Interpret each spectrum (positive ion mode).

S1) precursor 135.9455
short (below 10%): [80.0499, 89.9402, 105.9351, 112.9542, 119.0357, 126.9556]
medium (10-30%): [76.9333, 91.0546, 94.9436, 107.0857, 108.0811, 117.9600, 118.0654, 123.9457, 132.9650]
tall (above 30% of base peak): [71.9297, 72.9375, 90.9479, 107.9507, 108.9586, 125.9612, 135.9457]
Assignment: Likely inorganic or metal-containing ion. Estimated probability 0.80. Observed at 0.7 min.

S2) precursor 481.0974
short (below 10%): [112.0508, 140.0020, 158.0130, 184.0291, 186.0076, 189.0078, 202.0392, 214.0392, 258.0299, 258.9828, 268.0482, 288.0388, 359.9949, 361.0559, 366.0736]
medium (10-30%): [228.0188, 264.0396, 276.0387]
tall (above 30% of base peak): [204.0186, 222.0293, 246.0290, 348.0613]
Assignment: Tentative formulas, best first: C15H22N4O12P+ 0.18. Observed at 1.5 min.

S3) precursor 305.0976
short (below 10%): [85.0287 [C4H5O2+], 86.0604 [C4H8NO+], 125.0236 [C6H5O3+], 157.0615 [C6H9N2O3+], 206.0452 [C10H8NO4+], 224.0557 [C10H10NO5+], 234.9898]
medium (10-30%): [96.0446 [C5H6NO+], 164.9850, 180.0659 [C9H10NO3+], 225.0876 [C10H13N2O4+], 252.0507 [C11H10NO6+], 270.0610 [C11H12NO7+], 287.0874 [C11H15N2O7+], 305.0971 [C11H17N2O8+ (precursor)]]
tall (above 30% of base peak): [81.0338 [C5H5O+], 84.0447 [C4H6NO+], 97.0286 [C5H5O2+], 130.0502 [C5H8NO3+], 134.0603 [C8H8NO+], 162.0553 [C9H8NO2+], 208.0609 [C10H10NO4+]]
Assignment: Ion formula probably C11H17N2O8+. Another ion of the same compound would help confirm this. Estimated probability 0.72. Observed at 2.0 min.

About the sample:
Species named by the depositors: Solanum lycopersicum
Instrument: Q Exactive
Extract: methanol-water (1:1)
Method: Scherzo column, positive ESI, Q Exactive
Dataset: Tomato Endophyte Positive Mode
Accession: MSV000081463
